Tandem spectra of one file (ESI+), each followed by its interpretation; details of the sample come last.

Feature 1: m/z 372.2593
> 30 %: 74.0970; 89.0603 [C4H9O2+]. 10–30 %: 133.0859 [C6H13O3+]; 219.0326. ≤ 10 %: 57.0705 [C4H9+]; 164.1436 [C11H18N+]; 177.1120 [C8H17O4+ loss of C8H21NO4]; 217.0865; 273.1115; 291.0863; 291.1214; 308.1132; 309.0974; 319.1172.
Interpretation: Ion formula probably C16H38NO8+. (p = 0.64). Retention 2.5 min.

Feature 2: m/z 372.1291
> 30 %: 74.0970 [C4H12N+]; 89.0602 [C4H9O2+]. 10–30 %: 133.0858 [C6H13O3+]. ≤ 10 %: 57.0706 [C4H9+]; 164.1442 [C11H18N+]; 221.0550; 273.0764 [C15H13O5+ loss of CH9NO4]; 291.0861 [C15H15O6+ loss of CH7NO3]; 308.1152; 309.0955; 319.1179; 327.2020; 336.1095 [C16H18NO7+ loss of 2 H2O]; 354.1161.
Interpretation: Ion formula probably C16H22NO9+. (p = 0.64). Retention 2.5 min.

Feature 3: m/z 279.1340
> 30 %: 261.1221; 279.1338 [C14H19N2O4+ precursor]. 10–30 %: 119.0859 [C9H11+ loss of C5H8N2O4]; 124.0757 [C7H10NO+ loss of C7H9NO3]; 145.1014 [C11H13+ loss of C3H6N2O4]; 159.0805 [C11H11O+ loss of C3H8N2O3]; 173.0960 [C12H13O+ loss of C2H6N2O3]; 176.1073 [C11H14NO+ loss of C3H5NO3]; 187.0753 [C12H11O2+ loss of C2H8N2O2]; 233.0828; 233.1314; 234.1128 [C13H16NO3+ loss of CH3NO]; 247.1435; 262.1062.
Interpretation: Ion formula probably C14H19N2O4+. This scan alone may not settle the call. (p = 0.82). Retention 2.5 min.

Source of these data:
Source given for the study: environmental samples
Instrument: Q Exactive
Setting: CTD cast seawater
Method: LC-MS/MS positive mode, Q Exactive
Material: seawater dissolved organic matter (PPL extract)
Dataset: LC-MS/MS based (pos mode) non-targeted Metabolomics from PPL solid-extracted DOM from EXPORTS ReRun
